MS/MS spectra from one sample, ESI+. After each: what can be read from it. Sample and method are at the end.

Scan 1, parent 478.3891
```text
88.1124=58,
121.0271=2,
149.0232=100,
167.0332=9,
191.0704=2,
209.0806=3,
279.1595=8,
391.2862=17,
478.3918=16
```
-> Ion formula probably C29H52NO4+. RT = 8.6 min.
Assigned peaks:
- 88.1124: C5H14N+
- 149.0232: C8H5O3+
- 167.0332: C8H7O4+
- 279.1595: C16H23O4+ (C13H29N lost)
- 391.2862: C24H39O4+ (C5H13N lost)
- 478.3918: C29H52NO4+ (precursor)

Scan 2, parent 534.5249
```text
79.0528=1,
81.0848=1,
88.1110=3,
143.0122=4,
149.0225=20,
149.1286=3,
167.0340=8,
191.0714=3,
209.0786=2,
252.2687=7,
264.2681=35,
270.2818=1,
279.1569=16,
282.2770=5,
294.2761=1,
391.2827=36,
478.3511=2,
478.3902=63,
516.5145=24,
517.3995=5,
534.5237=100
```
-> Ion formula probably C35H68NO2+. This scan alone may not settle the call. RT = 8.6 min

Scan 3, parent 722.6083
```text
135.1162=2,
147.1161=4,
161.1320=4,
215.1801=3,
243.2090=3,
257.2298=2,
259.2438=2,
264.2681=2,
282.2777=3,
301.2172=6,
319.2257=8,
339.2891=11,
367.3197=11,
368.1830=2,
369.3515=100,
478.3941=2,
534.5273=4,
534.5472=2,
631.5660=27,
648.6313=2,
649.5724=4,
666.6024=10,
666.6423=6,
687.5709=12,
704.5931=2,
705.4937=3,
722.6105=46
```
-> Probably CE 20:4;O2, C47H76O4, as [M+NH4]+. RT = 8.6 min.
Assigned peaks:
- 301.2172: C20H29O2+
- 319.2257: C20H31O3+
- 339.2891: C21H39O3+
- 367.3197: C23H43O3+
- 369.3515: C27H45+
- 534.5273: C35H68NO2+ (C12H12O2 lost)
- 631.5660: C41H75O4+ (C6H5N lost)
- 687.5709: C47H75O3+ (H2O + NH3 lost)
- 722.6105: C47H80NO4+ (precursor)

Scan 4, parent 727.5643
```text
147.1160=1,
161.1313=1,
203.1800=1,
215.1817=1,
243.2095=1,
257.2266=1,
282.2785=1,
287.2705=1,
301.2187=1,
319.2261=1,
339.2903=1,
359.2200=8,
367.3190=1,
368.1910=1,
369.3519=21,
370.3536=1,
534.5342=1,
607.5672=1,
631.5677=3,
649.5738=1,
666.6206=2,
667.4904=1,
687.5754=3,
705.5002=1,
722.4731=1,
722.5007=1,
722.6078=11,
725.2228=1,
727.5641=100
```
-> Ion formula probably C47H76NaO4+. RT = 8.6 min.
Assigned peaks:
- 687.5754: C47H75O3+ (HNaO lost)
- 727.5641: C47H76NaO4+ (precursor)

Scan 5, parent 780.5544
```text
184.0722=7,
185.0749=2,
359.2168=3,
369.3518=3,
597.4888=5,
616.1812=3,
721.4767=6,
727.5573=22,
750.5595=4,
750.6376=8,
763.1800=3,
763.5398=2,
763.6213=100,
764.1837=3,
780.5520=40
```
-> Ion formula probably C44H79NO8P+. Some main peaks are unassigned, so the spectrum may be mixed. RT = 8.6 min

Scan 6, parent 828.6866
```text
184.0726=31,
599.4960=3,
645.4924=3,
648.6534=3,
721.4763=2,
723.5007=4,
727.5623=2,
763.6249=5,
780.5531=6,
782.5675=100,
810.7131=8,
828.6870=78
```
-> Ion formula probably C48H95NO7P+. RT = 8.6 min

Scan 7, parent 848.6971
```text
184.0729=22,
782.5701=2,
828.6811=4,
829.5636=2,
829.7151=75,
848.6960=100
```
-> Composition C49H95NNaO8+; not identified further. This ion alone may not settle the call. RT = 8.6 min

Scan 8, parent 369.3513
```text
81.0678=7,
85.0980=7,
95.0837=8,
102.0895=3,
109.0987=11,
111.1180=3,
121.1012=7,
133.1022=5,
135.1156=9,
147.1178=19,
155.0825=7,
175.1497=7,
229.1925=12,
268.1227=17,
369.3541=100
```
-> Composition C27H45+; not identified further. Possibly formed in the source. RT = 8.6 min

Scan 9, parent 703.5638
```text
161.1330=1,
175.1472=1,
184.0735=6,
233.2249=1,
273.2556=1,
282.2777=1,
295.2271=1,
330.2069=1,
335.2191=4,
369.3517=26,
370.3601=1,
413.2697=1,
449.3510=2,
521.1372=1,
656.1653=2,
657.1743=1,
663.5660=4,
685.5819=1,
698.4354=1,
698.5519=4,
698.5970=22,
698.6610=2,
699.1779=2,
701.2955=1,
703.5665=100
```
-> C45H76NaO4+; most likely C45H76O4 as [M+Na]+. No structure assigned. Likely class: Steroids and steroid derivatives. RT = 8.6 min.
Assigned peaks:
- 184.0735: C9H12O4+•
- 295.2271: C18H31O3+
- 335.2191: C18H32NaO4+
- 413.2697: C26H37O4+
- 703.5665: C45H76NaO4+ (precursor)

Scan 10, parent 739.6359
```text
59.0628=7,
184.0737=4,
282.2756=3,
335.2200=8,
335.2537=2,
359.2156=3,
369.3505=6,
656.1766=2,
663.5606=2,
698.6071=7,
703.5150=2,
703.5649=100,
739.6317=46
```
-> Ion formula probably C47H83N2O4+. This ion alone may not settle the call. Some main peaks are unassigned, so the spectrum may be mixed. RT = 8.6 min

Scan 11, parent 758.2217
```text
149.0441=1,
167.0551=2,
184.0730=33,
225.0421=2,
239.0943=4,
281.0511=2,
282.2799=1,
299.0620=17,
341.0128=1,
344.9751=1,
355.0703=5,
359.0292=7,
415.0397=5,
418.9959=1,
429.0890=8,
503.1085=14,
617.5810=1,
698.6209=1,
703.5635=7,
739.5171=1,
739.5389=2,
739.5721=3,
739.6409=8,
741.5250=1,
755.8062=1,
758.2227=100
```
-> Reads as siloxane background ion. RT = 8.6 min

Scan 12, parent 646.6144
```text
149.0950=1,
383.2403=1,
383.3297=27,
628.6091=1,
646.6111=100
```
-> Composition C40H81NNaO3+; not identified further. This ion alone may not settle the call. RT = 8.7 min

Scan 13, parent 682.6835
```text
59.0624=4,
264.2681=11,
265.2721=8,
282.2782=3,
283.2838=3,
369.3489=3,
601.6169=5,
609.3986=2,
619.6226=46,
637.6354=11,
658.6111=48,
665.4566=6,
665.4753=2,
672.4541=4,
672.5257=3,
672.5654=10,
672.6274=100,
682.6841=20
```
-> Reads as inorganic or metal-containing ion. RT = 8.7 min

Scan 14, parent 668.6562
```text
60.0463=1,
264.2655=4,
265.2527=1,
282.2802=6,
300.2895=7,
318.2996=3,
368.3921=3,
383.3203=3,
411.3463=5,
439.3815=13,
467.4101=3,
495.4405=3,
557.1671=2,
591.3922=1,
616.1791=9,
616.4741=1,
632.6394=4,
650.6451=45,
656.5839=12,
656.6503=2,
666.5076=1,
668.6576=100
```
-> C42H86NO4+; most likely C42H85NO4 as [M+H]+. No structure assigned. Likely class: Sphingolipids. RT = 8.7 min.
Assigned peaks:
- 282.2802: C18H36NO+
- 300.2895: C18H38NO2+
- 318.2996: C18H40NO3+
- 650.6451: C42H84NO3+ (H2O lost)
- 668.6576: C42H86NO4+ (precursor)

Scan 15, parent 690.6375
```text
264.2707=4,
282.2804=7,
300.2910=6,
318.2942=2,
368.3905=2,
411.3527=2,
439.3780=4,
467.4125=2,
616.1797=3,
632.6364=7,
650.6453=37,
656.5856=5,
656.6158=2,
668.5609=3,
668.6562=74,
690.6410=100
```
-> Ion formula probably C42H85NNaO4+. This ion alone may not settle the call. RT = 8.8 min

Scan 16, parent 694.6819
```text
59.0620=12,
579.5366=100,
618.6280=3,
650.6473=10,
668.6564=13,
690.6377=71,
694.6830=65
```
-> Reads as inorganic or metal-containing ion. RT = 8.8 min

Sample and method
Organism or sample type: Mus musculus
Preparation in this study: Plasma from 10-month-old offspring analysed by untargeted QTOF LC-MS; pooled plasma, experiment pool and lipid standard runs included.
Treatment: maternal control diet plus BPA
Material: plasma
Time: 10 months
Data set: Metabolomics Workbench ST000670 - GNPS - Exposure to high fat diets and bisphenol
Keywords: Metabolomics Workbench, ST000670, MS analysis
